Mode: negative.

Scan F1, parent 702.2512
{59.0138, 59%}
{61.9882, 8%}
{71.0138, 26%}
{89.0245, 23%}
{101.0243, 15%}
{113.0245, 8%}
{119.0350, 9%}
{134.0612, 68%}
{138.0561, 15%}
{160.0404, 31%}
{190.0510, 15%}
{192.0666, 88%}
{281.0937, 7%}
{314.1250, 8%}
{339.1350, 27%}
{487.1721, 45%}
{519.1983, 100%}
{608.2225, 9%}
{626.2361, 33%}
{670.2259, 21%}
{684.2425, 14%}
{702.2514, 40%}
C33H40N3O14-; most likely C33H41N3O14 as [M-H]-. No structure assigned. CE 27.5.
Peaks:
  59.0138 C2H3O2-
  71.0138 C3H3O2-
  89.0245 C3H5O3-
  101.0243 C4H5O3-
  113.0245 C5H5O3-
  119.0350 C4H7O4-
  134.0612 C8H8NO-
  138.0561 C7H8NO2-
  160.0404 C9H6NO2-
  190.0510 C10H8NO3-
  192.0666 C10H10NO3-
  281.0937 C16H13N2O3-
  314.1250 C14H20NO7-
  339.1350 C19H19N2O4-
  487.1721 C24H27N2O9-
  519.1983 C25H31N2O10-
  626.2361 C31H36N3O11- (loss of C2H4O3)
  670.2259 C32H36N3O13- (loss of CH4O)
  684.2425 C33H38N3O13- (loss of H2O)
  702.2514 precursor

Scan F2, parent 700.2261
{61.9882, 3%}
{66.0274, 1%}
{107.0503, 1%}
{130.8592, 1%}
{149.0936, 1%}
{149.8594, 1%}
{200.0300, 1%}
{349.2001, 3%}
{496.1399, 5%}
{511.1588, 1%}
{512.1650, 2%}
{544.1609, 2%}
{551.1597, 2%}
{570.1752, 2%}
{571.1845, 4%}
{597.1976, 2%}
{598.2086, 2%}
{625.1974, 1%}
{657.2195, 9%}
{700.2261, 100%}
Precursor loses HNCO to 657.2195, C5H7NO3 to 571.1845. By mass alone: 149.0936 C5H13N2O3-, 107.0503 C7H7O-. Formula candidates: C35H34N5O11- (85% of fragment height). CE 27.5.

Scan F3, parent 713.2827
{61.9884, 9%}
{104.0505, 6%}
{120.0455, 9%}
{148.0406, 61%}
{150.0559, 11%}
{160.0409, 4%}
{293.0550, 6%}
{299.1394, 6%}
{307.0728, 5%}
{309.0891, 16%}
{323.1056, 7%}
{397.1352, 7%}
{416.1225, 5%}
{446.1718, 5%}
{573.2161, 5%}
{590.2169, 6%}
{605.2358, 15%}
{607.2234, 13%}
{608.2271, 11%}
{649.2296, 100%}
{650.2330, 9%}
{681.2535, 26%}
Ion formula probably C38H41N4O10-. Class: Tetrapyrroles and derivatives. CE 27.5.
Possible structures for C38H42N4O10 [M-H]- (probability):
  COC(=O)CCc1c(C)c2cc3nc(cc4nc(cc5[nH]c(cc1[nH]2)c(CCC(=O)OC)c5C)C(C)(CC(=O)OC)C4=O)C(C)(CC(=O)OC)C3=O (0.21)
  COC(=O)CCC1=C(C)c2cc3[nH]c(cc4nc(cc5[nH]c(cc1n2)c(CCC(=O)OC)c5C)C(=O)C4(C)CC(=O)OC)C(=O)C3(C)CC(=O)OC (0.18)
  COC(=O)CCC1=C(C)c2cc3[nH]c(cc4nc(cc5[nH]c(cc1n2)c(CCC(=O)OC)c5C)C(C)(CC(=O)OC)C4=O)C(C)(CC(=O)OC)C3=O (0.16)
  none of these (0.45)
Peaks:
  104.0505 C7H6N-
  120.0455 C7H6NO-
  148.0406 C8H6NO2-
  150.0559 C8H8NO2-
  160.0409 C9H6NO2-
  307.0728 C17H11N2O4-
  309.0891 C17H13N2O4-
  397.1352 C28H17N2O-
  446.1718 C25H24N3O5-
  607.2234 C36H33NO8-•
  608.2271 C31H34N3O10-
  649.2296 C36H33N4O8- (loss of C2H8O2)

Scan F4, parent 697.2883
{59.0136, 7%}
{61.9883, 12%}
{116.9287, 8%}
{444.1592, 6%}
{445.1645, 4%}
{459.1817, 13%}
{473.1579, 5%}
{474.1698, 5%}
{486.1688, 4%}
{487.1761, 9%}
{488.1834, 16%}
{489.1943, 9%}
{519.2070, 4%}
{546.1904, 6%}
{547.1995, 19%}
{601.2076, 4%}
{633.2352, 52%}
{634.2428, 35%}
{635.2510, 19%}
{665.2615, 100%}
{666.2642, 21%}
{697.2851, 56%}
Precursor loses CH4O to 665.2615. By mass alone: 59.0136 C2H3O2-. Formula candidates: C38H41N4O9- (90% of fragment height). CE 27.5.

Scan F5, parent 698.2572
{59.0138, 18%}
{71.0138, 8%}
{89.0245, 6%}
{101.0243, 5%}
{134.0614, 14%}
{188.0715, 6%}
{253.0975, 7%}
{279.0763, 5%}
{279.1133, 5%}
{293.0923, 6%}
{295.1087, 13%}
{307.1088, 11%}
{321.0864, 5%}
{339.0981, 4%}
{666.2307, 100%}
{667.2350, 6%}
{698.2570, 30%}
C34H40N3O13-; most likely C34H41N3O13 as [M-H]-. No structure assigned. CE 27.5.
Peaks:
  59.0138 C2H3O2-
  71.0138 C3H3O2-
  89.0245 C3H5O3-
  101.0243 C4H5O3-
  134.0614 C8H8NO-
  188.0715 C11H10NO2-
  295.1087 C17H15N2O3-
  307.1088 C18H15N2O3-
  339.0981 C18H15N2O5-
  666.2307 C33H36N3O12- (loss of CH4O)
  698.2570 precursor

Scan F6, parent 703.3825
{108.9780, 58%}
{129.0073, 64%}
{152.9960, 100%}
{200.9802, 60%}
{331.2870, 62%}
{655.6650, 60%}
Ion formula probably C35H60O12P-. CE 27.5.
Peaks:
  108.9780 CHO6-
  152.9960 C3H6O5P-
  200.9802 C3H6O8P-
  331.2870 C19H39O4-

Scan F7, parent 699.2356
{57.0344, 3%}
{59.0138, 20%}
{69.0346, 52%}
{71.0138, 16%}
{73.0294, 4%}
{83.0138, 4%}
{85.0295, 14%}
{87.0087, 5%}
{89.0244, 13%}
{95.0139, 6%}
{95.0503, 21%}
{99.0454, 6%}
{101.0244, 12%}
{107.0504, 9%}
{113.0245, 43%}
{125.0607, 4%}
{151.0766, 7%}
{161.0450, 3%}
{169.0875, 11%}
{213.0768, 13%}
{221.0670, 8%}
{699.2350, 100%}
C28H43O20-; most likely C28H44O20 as [M-H]-. No structure assigned. CE 27.5.
Peaks:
  57.0344 C3H5O-
  59.0138 C2H3O2-
  69.0346 C4H5O-
  71.0138 C3H3O2-
  73.0294 C3H5O2-
  83.0138 C4H3O2-
  85.0295 C4H5O2-
  87.0087 C3H3O3-
  89.0244 C3H5O3-
  95.0139 C5H3O2-
  95.0503 C6H7O-
  99.0454 C5H7O2-
  101.0244 C4H5O3-
  107.0504 C7H7O-
  113.0245 C5H5O3-
  125.0607 C7H9O2-
  151.0766 C9H11O2-
  161.0450 C6H9O5-
  169.0875 C9H13O3-
  213.0768 C10H13O5-
  221.0670 C8H13O7-
  699.2350 precursor

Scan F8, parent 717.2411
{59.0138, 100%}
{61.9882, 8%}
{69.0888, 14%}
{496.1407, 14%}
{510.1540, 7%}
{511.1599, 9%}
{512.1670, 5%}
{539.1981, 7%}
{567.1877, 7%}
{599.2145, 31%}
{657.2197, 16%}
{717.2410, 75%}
Precursor loses C2H4O2 to 657.2197. By mass alone: 59.0138 C2H3O2-. Formula candidates: C36H37N4O12- (88% of fragment height). CE 27.5.

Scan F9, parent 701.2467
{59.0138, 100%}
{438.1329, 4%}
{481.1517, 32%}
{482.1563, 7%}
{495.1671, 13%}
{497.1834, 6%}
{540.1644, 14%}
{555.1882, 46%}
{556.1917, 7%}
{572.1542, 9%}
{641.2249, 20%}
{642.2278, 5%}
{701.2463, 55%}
Precursor loses C2H4O2 to 641.2249, C6H10O4 to 555.1882. By mass alone: 59.0138 C2H3O2-. CE 27.5.

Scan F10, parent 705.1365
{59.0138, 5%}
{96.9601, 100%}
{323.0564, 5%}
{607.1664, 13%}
Formula candidates: C28H33O19S- (93% of fragment height). CE 27.5.

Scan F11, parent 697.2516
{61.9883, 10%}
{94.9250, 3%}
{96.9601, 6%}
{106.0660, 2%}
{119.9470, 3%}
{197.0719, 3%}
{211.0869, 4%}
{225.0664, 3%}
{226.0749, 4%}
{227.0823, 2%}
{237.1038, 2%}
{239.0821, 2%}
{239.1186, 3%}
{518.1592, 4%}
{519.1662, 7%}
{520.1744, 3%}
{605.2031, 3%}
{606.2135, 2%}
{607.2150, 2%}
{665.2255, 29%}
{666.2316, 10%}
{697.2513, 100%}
Precursor loses CH4O to 665.2255. By mass alone: 106.0660 C7H8N-. CE 27.5.

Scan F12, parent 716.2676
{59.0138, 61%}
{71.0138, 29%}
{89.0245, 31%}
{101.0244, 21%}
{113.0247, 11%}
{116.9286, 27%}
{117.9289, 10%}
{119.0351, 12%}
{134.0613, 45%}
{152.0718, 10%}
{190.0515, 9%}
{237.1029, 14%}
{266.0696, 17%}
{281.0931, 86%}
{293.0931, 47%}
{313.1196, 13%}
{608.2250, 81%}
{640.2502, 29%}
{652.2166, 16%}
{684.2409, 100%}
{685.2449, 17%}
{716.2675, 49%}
Precursor loses CH4O to 684.2409. By mass alone: 152.0718 C8H10NO2-, 119.0351 C4H7O4-, 113.0247 C5H5O3-, 101.0244 C4H5O3-, 89.0245 C3H5O3-, 71.0138 C3H3O2-, 59.0138 C2H3O2-. Often a marker: 89.0245 (lactate); isomers are possible. Formula candidates: C34H42N3O14- (85% of fragment height). CE 27.5.

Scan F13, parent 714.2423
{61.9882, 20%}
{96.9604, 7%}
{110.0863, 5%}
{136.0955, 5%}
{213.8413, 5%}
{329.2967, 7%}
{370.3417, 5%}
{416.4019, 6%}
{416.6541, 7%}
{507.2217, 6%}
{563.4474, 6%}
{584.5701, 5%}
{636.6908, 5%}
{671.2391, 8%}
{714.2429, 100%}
Unassigned. CE 27.5.

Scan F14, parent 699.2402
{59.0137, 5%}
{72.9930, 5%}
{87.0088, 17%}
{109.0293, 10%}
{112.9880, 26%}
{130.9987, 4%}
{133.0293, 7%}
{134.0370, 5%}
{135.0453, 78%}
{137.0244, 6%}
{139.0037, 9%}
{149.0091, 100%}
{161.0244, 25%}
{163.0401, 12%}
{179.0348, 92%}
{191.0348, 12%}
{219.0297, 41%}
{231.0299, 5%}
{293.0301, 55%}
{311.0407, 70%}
By mass alone: 109.0293 C6H5O2-, 87.0088 C3H3O3-, 72.9930 C2HO3-. Formula candidates: C34H39N2O14- (100% of fragment height). CE 27.5.

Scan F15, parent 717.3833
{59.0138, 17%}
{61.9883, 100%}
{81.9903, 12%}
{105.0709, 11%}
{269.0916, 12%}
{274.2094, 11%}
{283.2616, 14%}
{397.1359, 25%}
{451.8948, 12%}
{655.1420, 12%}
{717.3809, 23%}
By mass alone: 105.0709 C8H9-, 59.0138 C2H3O2-. CE 27.5.

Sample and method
Organism listed for the study: Sagittaria trifolia
Instrument: Q Exactive
Data set: Reference metabolome of Sagittaria trifolia, several tissues, redundant spectra removed
